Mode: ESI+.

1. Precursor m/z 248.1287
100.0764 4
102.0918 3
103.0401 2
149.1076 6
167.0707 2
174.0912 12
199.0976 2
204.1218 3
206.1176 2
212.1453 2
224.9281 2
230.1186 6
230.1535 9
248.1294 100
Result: Tentative composition C14H18NO3+. Retention 2.2 min.

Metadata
Listed for the study as a whole: environmental samples, Synechococcus
Mass spectrometer: Q Exactive
Material: Synechococcus algae extract only
Method: positive mode, Q Exactive, MS2 DDA
Study: DOM LCMS Interlab Ring Trial - Lab 2
Accession: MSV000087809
